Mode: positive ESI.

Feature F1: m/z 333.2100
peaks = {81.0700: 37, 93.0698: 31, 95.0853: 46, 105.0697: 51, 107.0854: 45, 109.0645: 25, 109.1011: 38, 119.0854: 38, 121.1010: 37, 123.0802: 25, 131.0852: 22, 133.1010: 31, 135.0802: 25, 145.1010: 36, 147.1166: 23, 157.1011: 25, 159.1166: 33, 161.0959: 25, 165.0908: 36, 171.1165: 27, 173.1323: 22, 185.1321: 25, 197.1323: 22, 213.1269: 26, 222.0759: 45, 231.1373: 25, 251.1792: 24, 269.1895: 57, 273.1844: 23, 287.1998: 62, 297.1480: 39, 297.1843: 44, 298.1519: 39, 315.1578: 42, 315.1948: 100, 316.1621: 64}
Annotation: Low-mass fragments fit 173.1323 C13H17+, 171.1165 C13H15+, 157.1011 C12H13+, 131.0852 C10H11+, 123.0802 C8H11O+, 119.0854 C9H11+, 109.1011 C8H13+, 109.0645 C7H9O+, 107.0854 C8H11+, 105.0697 C8H9+, 95.0853 C7H11+, 93.0698 C7H9+, 81.0700 C6H9+. tR 8.9 min.

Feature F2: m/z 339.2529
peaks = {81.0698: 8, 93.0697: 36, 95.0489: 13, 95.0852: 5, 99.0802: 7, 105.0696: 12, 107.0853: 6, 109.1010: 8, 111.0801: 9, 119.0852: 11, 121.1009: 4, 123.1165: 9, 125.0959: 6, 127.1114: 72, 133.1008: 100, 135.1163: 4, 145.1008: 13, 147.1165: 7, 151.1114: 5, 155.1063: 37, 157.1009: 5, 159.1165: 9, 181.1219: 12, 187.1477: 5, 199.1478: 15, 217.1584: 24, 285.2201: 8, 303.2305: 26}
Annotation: C20H35O4+; most likely C20H34O4 as [M+H]+. No structure assigned. tR 9.0 min.
Fragment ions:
- 81.0698 C6H9+
- 93.0697 C7H9+
- 95.0489 C6H7O+
- 95.0852 C7H11+
- 99.0802 C6H11O+
- 105.0696 C8H9+
- 107.0853 C8H11+
- 109.1010 C8H13+
- 111.0801 C7H11O+
- 119.0852 C9H11+
- 123.1165 C9H15+
- 125.0959 C8H13O+
- 127.1114 C8H15O+
- 135.1163 C10H15+
- 151.1114 C10H15O+
- 155.1063 C9H15O2+
- 157.1009 C12H13+
- 181.1219 C11H17O2+
- 285.2201 C20H29O+ (loss of 3 H2O)
- 303.2305 C20H31O2+ (loss of 2 H2O)

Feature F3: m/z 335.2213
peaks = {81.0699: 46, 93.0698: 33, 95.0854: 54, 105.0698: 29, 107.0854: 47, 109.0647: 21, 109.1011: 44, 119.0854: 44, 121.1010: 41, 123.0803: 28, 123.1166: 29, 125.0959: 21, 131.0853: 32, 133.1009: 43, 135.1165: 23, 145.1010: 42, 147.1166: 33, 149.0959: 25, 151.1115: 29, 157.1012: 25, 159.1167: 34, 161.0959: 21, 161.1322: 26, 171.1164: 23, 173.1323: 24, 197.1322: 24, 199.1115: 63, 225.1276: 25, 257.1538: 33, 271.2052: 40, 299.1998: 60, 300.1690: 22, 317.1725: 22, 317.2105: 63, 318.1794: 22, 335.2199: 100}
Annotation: The ion is C20H31O4+. tR 9.0 min.
Fragment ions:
- 81.0699 C6H9+
- 93.0698 C7H9+
- 95.0854 C7H11+
- 105.0698 C8H9+
- 107.0854 C8H11+
- 109.0647 C7H9O+
- 109.1011 C8H13+
- 119.0854 C9H11+
- 123.0803 C8H11O+
- 123.1166 C9H15+
- 125.0959 C8H13O+
- 131.0853 C10H11+
- 135.1165 C10H15+
- 149.0959 C10H13O+
- 151.1115 C10H15O+
- 157.1012 C12H13+
- 161.0959 C11H13O+
- 161.1322 C12H17+
- 171.1164 C13H15+
- 173.1323 C13H17+
- 257.1538 C17H21O2+ (loss of C3H10O2)
- 271.2052 C19H27O+ (loss of CH2O2 + H2O)
- 299.1998 C20H27O2+ (loss of 2 H2O)
- 317.2105 C20H29O3+ (loss of H2O)
- 335.2199 C20H31O4+ precursor

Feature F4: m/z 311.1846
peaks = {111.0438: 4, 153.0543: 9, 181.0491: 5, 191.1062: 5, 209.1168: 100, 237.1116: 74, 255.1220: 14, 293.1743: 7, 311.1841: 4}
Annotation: C17H27O5+; most likely C17H26O5 as [M+H]+. No structure assigned. tR 9.2 min.
Fragment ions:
- 111.0438 C6H7O2+
- 153.0543 C8H9O3+
- 181.0491 C9H9O4+
- 191.1062 C12H15O2+
- 209.1168 C12H17O3+
- 237.1116 C13H17O4+ (loss of C4H10O)
- 255.1220 C13H19O5+ (loss of C4H8)
- 293.1743 C17H25O4+ (loss of H2O)
- 311.1841 C17H27O5+ precursor

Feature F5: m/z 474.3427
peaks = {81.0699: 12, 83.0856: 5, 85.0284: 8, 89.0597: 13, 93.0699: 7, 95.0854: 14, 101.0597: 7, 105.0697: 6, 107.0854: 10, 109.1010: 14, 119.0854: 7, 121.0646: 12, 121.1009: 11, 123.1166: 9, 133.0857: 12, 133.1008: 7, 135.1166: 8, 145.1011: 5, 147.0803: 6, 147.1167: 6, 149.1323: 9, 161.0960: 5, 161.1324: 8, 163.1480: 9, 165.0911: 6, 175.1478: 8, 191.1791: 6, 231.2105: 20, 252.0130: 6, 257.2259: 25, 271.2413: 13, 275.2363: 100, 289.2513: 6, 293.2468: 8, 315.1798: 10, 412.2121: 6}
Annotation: Low-mass fragments fit 165.0911 C10H13O2+, 163.1480 C12H19+, 161.1324 C12H17+, 149.1323 C11H17+, 135.1166 C10H15+, 123.1166 C9H15+, 121.0646 C8H9O+, 119.0854 C9H11+, 109.1010 C8H13+, 107.0854 C8H11+, 105.0697 C8H9+, 101.0597 C5H9O2+, 95.0854 C7H11+, 93.0699 C7H9+, 89.0597 C4H9O2+, 85.0284 C4H5O2+, 83.0856 C6H11+, 81.0699 C6H9+. tR 9.2 min.

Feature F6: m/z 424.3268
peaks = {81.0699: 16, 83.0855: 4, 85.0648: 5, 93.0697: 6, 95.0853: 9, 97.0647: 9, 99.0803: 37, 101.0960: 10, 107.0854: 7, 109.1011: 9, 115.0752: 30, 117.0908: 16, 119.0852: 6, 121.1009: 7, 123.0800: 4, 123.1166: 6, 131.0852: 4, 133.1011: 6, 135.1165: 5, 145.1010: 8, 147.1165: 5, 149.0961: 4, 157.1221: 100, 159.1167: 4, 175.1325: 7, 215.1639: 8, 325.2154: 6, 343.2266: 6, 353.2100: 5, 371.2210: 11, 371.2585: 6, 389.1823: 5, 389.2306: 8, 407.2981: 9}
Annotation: [M+NH4]+ of C21H42O7; a weak lead is C=CCOCC(C)OCC(C)OCC(C)OCC(C)OCC(C)OCC(C)O or something close to it. Class: Organooxygen compounds. tR 9.2 min.
Fragment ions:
- 81.0699 C6H9+
- 83.0855 C6H11+
- 85.0648 C5H9O+
- 93.0697 C7H9+
- 95.0853 C7H11+
- 97.0647 C6H9O+
- 99.0803 C6H11O+
- 101.0960 C6H13O+
- 107.0854 C8H11+
- 109.1011 C8H13+
- 115.0752 C6H11O2+
- 117.0908 C6H13O2+
- 119.0852 C9H11+
- 123.0800 C8H11O+
- 123.1166 C9H15+
- 131.0852 C10H11+
- 135.1165 C10H15+
- 149.0961 C10H13O+
- 157.1221 C9H17O2+
- 175.1325 C9H19O3+
- 215.1639 C12H23O3+
- 407.2981 C21H43O7+ (loss of NH3)
Structure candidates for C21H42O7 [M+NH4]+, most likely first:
- 0.41 C=CCOCC(C)OCC(C)OCC(C)OCC(C)OCC(C)OCC(C)O
- 0.59 not listed

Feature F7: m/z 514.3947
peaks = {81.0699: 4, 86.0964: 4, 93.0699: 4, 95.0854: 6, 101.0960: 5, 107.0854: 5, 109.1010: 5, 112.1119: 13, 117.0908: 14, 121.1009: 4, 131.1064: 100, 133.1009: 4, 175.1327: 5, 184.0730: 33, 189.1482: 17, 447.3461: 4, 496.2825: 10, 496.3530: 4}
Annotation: Low-mass fragments fit 131.1064 C7H15O2+, 117.0908 C6H13O2+, 112.1119 C7H14N+, 109.1010 C8H13+, 107.0854 C8H11+, 95.0854 C7H11+. tR 9.3 min.

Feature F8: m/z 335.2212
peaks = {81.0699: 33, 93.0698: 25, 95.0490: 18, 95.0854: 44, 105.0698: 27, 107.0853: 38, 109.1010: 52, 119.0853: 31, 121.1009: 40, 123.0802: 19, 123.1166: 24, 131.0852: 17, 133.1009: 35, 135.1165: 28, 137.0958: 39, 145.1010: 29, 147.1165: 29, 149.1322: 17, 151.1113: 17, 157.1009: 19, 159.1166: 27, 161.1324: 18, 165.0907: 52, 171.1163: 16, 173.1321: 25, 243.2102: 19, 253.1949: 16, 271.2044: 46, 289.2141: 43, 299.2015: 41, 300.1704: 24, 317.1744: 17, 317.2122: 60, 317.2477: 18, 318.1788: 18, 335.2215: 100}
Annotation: C20H31O4+; most likely C20H30O4 as [M+H]+. No structure assigned. tR 9.3 min.
Fragment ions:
- 81.0699 C6H9+
- 93.0698 C7H9+
- 95.0490 C6H7O+
- 95.0854 C7H11+
- 105.0698 C8H9+
- 107.0853 C8H11+
- 109.1010 C8H13+
- 119.0853 C9H11+
- 123.0802 C8H11O+
- 123.1166 C9H15+
- 131.0852 C10H11+
- 135.1165 C10H15+
- 137.0958 C9H13O+
- 149.1322 C11H17+
- 151.1113 C10H15O+
- 157.1009 C12H13+
- 161.1324 C12H17+
- 165.0907 C10H13O2+
- 171.1163 C13H15+
- 173.1321 C13H17+
- 243.2102 C18H27+ (loss of C2H4O4)
- 253.1949 C19H25+ (loss of CH6O4)
- 271.2044 C19H27O+ (loss of CH2O2 + H2O)
- 335.2215 C20H31O4+ precursor
Structure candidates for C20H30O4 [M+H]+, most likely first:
- 0.19 Agathic acid, C=C1CCC2C(C)(C(=O)O)CCCC2(C)C1CCC(C)=CC(=O)O
- 0.15 CC1(C(=O)O)CCCC2(C)C3CCC4CC3(CCC12)CC4C(=O)O
- 0.07 CC1(O)C(=O)C23CCC4C(C)(C(=O)O)CCCC4(C)C2CCC1C3
- 0.05 C=CC1(C)CC(O)C2(CCC3C(C)(C(=O)O)CCCC3(C)C2=O)C1
- 0.54 not listed

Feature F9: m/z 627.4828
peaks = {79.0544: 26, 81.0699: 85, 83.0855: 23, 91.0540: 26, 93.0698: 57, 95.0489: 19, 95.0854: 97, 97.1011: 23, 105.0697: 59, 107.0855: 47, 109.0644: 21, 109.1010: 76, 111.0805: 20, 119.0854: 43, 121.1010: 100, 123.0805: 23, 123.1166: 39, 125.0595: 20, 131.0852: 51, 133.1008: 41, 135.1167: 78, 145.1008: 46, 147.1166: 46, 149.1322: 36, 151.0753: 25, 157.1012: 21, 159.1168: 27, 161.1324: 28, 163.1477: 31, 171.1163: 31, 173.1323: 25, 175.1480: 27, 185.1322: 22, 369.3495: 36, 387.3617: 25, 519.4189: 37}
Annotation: C36H67O8+; most likely C36H66O8 as [M+H]+. No structure assigned. tR 9.5 min.
Fragment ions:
- 79.0544 C6H7+
- 81.0699 C6H9+
- 83.0855 C6H11+
- 91.0540 C7H7+
- 93.0698 C7H9+
- 95.0489 C6H7O+
- 95.0854 C7H11+
- 97.1011 C7H13+
- 105.0697 C8H9+
- 107.0855 C8H11+
- 109.0644 C7H9O+
- 109.1010 C8H13+
- 111.0805 C7H11O+
- 119.0854 C9H11+
- 123.0805 C8H11O+
- 123.1166 C9H15+
- 125.0595 C7H9O2+
- 131.0852 C10H11+
- 135.1167 C10H15+
- 149.1322 C11H17+
- 151.0753 C9H11O2+
- 157.1012 C12H13+
- 161.1324 C12H17+
- 163.1477 C12H19+
- 171.1163 C13H15+
- 173.1323 C13H17+
- 175.1480 C13H19+
- 185.1322 C14H17+
- 387.3617 C27H47O+

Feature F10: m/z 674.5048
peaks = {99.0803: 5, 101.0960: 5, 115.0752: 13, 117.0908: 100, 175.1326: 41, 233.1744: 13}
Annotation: [M+NH4]+ of C33H68O12, probably PPG (11), CC(O)COC(C)COC(C)COC(C)COC(C)COC(C)COC(C)COC(C)COC(C)COC(C)COC(C)CO. Class: Organooxygen compounds. tR 9.5 min.
Fragment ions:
- 99.0803 C6H11O+
- 101.0960 C6H13O+
- 115.0752 C6H11O2+
- 117.0908 C6H13O2+
- 175.1326 C9H19O3+
- 233.1744 C12H25O4+
Structure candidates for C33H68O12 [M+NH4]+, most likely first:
- 0.71 PPG (11), CC(O)COC(C)COC(C)COC(C)COC(C)COC(C)COC(C)COC(C)COC(C)COC(C)COC(C)CO
- 0.29 not listed

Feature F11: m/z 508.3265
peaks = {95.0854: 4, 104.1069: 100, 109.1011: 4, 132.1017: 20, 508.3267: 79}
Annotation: [M+H]+ of C28H45NO7; a weak lead is CCC=CCC=CCC=CCC=CCC=CCC(=O)OCC(O)COC(OCC[N+](C)(C)C)C(=O)[O-] or something close to it. tR 9.6 min.
Fragment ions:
- 95.0854 C7H11+
- 104.1069 C5H14NO+
- 109.1011 C8H13+
- 132.1017 C6H14NO2+
- 508.3267 C28H46NO7+ precursor
Structure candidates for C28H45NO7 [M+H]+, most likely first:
- 0.67 CCC=CCC=CCC=CCC=CCC=CCC(=O)OCC(O)COC(OCC[N+](C)(C)C)C(=O)[O-]
- 0.33 not listed

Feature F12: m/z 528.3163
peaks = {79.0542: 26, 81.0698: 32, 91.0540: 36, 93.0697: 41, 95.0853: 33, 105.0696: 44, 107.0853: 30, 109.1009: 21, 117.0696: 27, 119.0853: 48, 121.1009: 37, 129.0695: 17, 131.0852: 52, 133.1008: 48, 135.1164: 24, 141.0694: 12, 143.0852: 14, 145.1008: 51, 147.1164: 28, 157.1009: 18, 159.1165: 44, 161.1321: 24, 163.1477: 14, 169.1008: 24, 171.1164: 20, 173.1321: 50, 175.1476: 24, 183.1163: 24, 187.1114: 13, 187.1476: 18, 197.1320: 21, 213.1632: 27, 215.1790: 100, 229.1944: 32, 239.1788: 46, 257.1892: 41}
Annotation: Best ion formula, uncertain: C27H46NO9+. tR 9.6 min.
Fragment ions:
- 79.0542 C6H7+
- 81.0698 C6H9+
- 91.0540 C7H7+
- 93.0697 C7H9+
- 95.0853 C7H11+
- 105.0696 C8H9+
- 107.0853 C8H11+
- 109.1009 C8H13+
- 117.0696 C9H9+
- 119.0853 C9H11+
- 129.0695 C10H9+
- 131.0852 C10H11+
- 135.1164 C10H15+
- 141.0694 C11H9+
- 143.0852 C11H11+
- 157.1009 C12H13+
- 161.1321 C12H17+
- 163.1477 C12H19+
- 169.1008 C13H13+
- 171.1164 C13H15+
- 173.1321 C13H17+
- 175.1476 C13H19+
- 183.1163 C14H15+
- 187.1114 C13H15O+
- 187.1476 C14H19+
- 197.1320 C15H17+
- 213.1632 C16H21+
- 215.1790 C16H23+
- 229.1944 C17H25+
- 239.1788 C18H23+
- 257.1892 C18H25O+

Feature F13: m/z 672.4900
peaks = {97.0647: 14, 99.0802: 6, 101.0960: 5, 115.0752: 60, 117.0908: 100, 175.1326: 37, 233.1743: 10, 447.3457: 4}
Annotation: C33H70NO12+; most likely C33H66O12 as [M+NH4]+. No structure assigned. tR 9.7 min.
Fragment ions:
- 97.0647 C6H9O+
- 99.0802 C6H11O+
- 101.0960 C6H13O+
- 115.0752 C6H11O2+
- 117.0908 C6H13O2+
- 175.1326 C9H19O3+
- 233.1743 C12H25O4+
Structure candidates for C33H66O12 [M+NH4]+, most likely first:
- 0.13 CC(O)COC(C)COC(C)COC(C)COC(C)COC(C)COC(C)COC(C)COC(C)COC(C)COCC1CO1 (in silico)
- 0.87 not listed

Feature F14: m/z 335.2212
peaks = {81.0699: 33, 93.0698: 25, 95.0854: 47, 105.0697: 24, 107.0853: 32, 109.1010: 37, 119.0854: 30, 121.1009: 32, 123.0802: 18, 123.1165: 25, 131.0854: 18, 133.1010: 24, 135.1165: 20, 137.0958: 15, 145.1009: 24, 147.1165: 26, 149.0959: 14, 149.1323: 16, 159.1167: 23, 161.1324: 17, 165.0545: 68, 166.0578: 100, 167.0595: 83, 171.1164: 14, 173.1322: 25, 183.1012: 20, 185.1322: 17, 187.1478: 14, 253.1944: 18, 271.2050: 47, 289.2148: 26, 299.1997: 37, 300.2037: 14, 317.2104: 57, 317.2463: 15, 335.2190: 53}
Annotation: C20H31O4+; most likely C20H30O4 as [M+H]+. No structure assigned. tR 9.7 min.
Fragment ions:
- 81.0699 C6H9+
- 93.0698 C7H9+
- 95.0854 C7H11+
- 105.0697 C8H9+
- 107.0853 C8H11+
- 109.1010 C8H13+
- 119.0854 C9H11+
- 123.0802 C8H11O+
- 123.1165 C9H15+
- 131.0854 C10H11+
- 135.1165 C10H15+
- 137.0958 C9H13O+
- 149.0959 C10H13O+
- 149.1323 C11H17+
- 161.1324 C12H17+
- 165.0545 C9H9O3+
- 171.1164 C13H15+
- 173.1322 C13H17+
- 183.1012 C10H15O3+
- 185.1322 C14H17+
- 187.1478 C14H19+
- 253.1944 C19H25+ (loss of CH6O4)
- 271.2050 C19H27O+ (loss of CH2O2 + H2O)
- 289.2148 C19H29O2+ (loss of CH2O2)
- 299.1997 C20H27O2+ (loss of 2 H2O)
- 317.2104 C20H29O3+ (loss of H2O)
- 335.2190 C20H31O4+ precursor

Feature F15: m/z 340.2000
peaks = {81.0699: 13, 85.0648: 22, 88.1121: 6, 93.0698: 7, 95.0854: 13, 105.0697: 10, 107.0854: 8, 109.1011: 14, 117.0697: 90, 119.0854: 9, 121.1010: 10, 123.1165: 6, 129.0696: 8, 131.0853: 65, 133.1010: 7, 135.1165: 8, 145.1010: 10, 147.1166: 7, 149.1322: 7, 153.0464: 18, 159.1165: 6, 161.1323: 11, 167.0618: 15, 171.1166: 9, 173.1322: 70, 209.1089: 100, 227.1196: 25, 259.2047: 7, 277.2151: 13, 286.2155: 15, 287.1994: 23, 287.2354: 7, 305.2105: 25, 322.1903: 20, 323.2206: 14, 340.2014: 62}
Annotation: Mass differences fit H2O to 322.1903. Low-mass fragments fit 173.1322 C13H17+, 171.1166 C13H15+, 161.1323 C12H17+, 149.1322 C11H17+, 135.1165 C10H15+, 131.0853 C10H11+, 129.0696 C10H9+, 123.1165 C9H15+, 119.0854 C9H11+, 117.0697 C9H9+, 109.1011 C8H13+, 107.0854 C8H11+, 105.0697 C8H9+, 95.0854 C7H11+, 93.0698 C7H9+, 88.1121 C5H14N+, 85.0648 C5H9O+, 81.0699 C6H9+. tR 9.8 min.

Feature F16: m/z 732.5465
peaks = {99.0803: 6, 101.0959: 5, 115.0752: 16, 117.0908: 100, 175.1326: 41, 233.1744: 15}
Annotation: [M+NH4]+ of C36H74O13, probably PPG (12), CC(O)COC(C)COC(C)COC(C)COC(C)COC(C)COC(C)COC(C)COC(C)COC(C)COC(C)COC(C)CO. Class: Organooxygen compounds. tR 9.8 min.
Fragment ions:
- 99.0803 C6H11O+
- 101.0959 C6H13O+
- 115.0752 C6H11O2+
- 117.0908 C6H13O2+
- 175.1326 C9H19O3+
- 233.1744 C12H25O4+
Structure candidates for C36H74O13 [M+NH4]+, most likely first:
- 0.89 PPG (12), CC(O)COC(C)COC(C)COC(C)COC(C)COC(C)COC(C)COC(C)COC(C)COC(C)COC(C)COC(C)CO
- 0.11 not listed
